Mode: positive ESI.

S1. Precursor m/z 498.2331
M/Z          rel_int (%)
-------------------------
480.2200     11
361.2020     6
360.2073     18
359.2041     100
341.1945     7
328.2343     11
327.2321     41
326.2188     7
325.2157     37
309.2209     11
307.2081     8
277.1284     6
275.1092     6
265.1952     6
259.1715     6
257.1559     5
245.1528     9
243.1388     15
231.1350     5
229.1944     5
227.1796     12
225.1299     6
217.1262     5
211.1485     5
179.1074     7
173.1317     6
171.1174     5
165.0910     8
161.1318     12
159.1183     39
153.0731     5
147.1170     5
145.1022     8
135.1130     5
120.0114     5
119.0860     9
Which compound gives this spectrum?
Low-mass fragments fit 171.1174 C13H15+, 159.1183 C12H15+, 147.1170 C11H15+, 145.1022 C11H13+, 119.0860 C9H11+. Formula: undetermined. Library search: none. It comes off at 260 s.

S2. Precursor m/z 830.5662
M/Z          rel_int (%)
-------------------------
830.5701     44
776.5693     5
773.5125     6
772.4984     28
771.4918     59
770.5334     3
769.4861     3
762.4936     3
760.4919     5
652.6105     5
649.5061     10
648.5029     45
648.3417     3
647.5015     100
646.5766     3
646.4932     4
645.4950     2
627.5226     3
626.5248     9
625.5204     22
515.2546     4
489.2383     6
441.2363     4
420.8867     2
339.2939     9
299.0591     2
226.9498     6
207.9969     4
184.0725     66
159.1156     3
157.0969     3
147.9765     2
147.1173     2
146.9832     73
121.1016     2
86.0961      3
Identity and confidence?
Likely formula C46H82NO8P ([M+Na]+, ion C46H82NNaO8P+). Class: Glycerophospholipids. It comes off at 728 s.
Assigned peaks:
146.9832 C2H5NaO4P+
184.0725 C9H12O4+•
489.2383 C25H39NaO6P+
760.4919 C41H72NNaO8P+ (loss of C5H10)
771.4918 C43H73NaO8P+ (loss of C3H9N)
772.4984 C43H74NaO8P+•
773.5125 C43H75NaO8P+ (loss of C3H7N)
830.5701 C46H82NNaO8P+ precursor

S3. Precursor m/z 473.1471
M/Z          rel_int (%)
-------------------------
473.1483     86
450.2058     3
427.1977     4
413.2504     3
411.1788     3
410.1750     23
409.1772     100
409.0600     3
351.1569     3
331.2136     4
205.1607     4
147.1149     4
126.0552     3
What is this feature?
Formula: undetermined. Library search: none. It comes off at 308 s.

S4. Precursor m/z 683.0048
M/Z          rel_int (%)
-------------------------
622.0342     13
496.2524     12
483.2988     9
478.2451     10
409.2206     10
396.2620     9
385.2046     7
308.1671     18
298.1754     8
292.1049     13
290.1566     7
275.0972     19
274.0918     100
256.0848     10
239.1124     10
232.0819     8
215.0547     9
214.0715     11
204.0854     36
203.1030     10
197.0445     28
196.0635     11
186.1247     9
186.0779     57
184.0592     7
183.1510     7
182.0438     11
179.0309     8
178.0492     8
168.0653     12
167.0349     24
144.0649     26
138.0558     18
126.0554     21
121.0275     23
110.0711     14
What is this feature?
Low-mass fragments fit 138.0558 C7H8NO2+, 110.0711 C5H8N3+. Formula: undetermined. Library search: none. It comes off at 181 s.

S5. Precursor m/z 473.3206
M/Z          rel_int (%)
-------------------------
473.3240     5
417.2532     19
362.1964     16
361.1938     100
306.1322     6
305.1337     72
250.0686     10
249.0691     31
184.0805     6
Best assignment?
Ranked ion formulas (unconfirmed): C36H41+ (59% of fragment height). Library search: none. It comes off at 542 s.

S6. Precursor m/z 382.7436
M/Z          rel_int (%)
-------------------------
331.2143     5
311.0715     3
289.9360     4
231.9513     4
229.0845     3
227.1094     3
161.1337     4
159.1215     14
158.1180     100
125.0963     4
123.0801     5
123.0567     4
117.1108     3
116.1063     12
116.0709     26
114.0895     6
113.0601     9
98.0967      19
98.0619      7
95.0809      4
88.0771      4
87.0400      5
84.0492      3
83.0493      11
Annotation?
Low-mass fragments fit 116.0709 C5H10NO2+, 98.0967 C6H12N+. Formula: undetermined. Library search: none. It comes off at 251 s.

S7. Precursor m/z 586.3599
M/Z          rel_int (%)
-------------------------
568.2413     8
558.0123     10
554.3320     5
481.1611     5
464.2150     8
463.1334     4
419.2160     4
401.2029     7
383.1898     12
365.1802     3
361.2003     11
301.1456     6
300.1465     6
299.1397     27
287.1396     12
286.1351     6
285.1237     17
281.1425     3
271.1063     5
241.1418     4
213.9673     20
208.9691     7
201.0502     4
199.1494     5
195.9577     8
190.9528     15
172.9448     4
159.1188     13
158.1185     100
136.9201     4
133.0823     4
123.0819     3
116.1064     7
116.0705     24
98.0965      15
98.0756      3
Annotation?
Best ion formula, uncertain: C30H52NO10+. Class: Organooxygen compounds. It comes off at 295 s.
Possible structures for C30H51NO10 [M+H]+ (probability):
CCC1OC(=O)C(C)C(=O)C(C)C(OC2OC(C)CC(N(C)C)C2O)C(C)(OC)CC(C)C(=O)C2(C)OC2C1(C)O (0.21)
CCC1OC(=O)C(C)C(=O)C(C)C(OC2OC(C)CC(N(C)C)C2O)C(C)(OC)CC(C)C(=O)C(CO)=CC1(C)O (0.04)
CCC1OC(=O)C(C)C(O)C(C)C(OC2OC(C)CC(N(C)C)C2O)C(C)CC(C)C(O)C2OC1(C)C=C2C(=O)O (0.04)
other (0.71)
Assigned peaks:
98.0965 C6H12N+
116.0705 C5H10NO2+
116.1064 C6H14NO+
158.1185 C8H16NO2+
199.1494 C15H19+
300.1465 C14H22NO6+
383.1898 C16H31O10+
554.3320 C29H48NO9+ (loss of CH4O)

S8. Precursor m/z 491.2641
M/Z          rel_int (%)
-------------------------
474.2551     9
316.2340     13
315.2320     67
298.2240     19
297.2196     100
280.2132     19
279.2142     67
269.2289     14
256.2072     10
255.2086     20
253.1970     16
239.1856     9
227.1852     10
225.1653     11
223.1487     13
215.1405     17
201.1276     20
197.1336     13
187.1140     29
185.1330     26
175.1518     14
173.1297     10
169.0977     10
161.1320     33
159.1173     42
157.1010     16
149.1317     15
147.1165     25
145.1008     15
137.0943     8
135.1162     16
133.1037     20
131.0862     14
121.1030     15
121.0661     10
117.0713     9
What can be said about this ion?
Neutral losses: C6H8O6 to 315.2320. Low-mass fragments fit 159.1173 C12H15+, 157.1010 C12H13+, 147.1165 C11H15+, 145.1008 C11H13+, 131.0862 C10H11+, 121.0661 C8H9O+. Formula: undetermined. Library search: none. It comes off at 246 s.

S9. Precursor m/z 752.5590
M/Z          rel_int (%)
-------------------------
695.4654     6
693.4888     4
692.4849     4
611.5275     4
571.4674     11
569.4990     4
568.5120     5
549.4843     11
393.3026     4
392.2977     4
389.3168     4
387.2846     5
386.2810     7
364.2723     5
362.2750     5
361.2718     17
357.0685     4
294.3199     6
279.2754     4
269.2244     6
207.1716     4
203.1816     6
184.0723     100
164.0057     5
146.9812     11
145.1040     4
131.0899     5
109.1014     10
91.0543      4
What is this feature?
Best ion formula, uncertain: C43H79NO7P+. Class: Glycerophospholipids. It comes off at 589 s.
Assigned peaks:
91.0543 C7H7+
109.1014 C8H13+
184.0723 C9H12O4+•
386.2810 C21H41NO3P+
392.2977 C27H38NO+
568.5120 C38H66NO2+ (loss of C5H13O5P)
693.4888 C40H70O7P+ (loss of C3H9N)

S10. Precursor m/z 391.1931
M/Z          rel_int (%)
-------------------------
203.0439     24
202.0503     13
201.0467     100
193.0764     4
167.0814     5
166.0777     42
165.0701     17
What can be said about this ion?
[M+H]+ of C25H27ClN2, probably Meclizine, Cc1cccc(CN2CCN(C(c3ccccc3)c3ccc(Cl)cc3)CC2)c1. It comes off at 335 s.
Possible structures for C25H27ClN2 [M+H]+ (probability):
Meclizine, Cc1cccc(CN2CCN(C(c3ccccc3)c3ccc(Cl)cc3)CC2)c1 (0.89)
Cc1ccccc1CN1CCN(C(c2ccccc2)c2ccc(Cl)cc2)CC1 (0.03)
other (0.08)
Assigned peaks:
165.0701 C13H9+
166.0777 C13H10+•
201.0467 C13H10Cl+ (loss of C12H18N2)

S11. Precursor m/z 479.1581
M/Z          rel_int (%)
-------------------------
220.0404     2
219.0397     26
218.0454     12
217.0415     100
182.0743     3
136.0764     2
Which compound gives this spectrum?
Ranked ion formulas (unconfirmed): C22H28N2O8P+ (96% of fragment height). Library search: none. It comes off at 196 s.

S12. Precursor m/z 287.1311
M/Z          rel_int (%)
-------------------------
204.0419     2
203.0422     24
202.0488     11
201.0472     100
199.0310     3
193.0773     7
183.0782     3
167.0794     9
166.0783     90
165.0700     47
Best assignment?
[M+H]+ of C17H19ClN2, probably 1-[(4-Chlorophenyl)phenylmethyl]piperazine, Clc1ccc(C(c2ccccc2)N2CCNCC2)cc1. Class: Benzene and substituted derivatives. It comes off at 270 s.
Possible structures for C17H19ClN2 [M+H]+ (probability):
1-[(4-Chlorophenyl)phenylmethyl]piperazine, Clc1ccc(C(c2ccccc2)N2CCNCC2)cc1 (0.86)
other (0.14)
Assigned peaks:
165.0700 C13H9+ (loss of C4H11ClN2)
166.0783 C13H10+•
193.0773 C12H14Cl+ (loss of C5H6N2)
201.0472 C13H10Cl+ (loss of C4H10N2)

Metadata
Organism: Homo sapiens
Mass spectrometer: maXis
Material: plasma
Data set: S aureus infection biomarkers
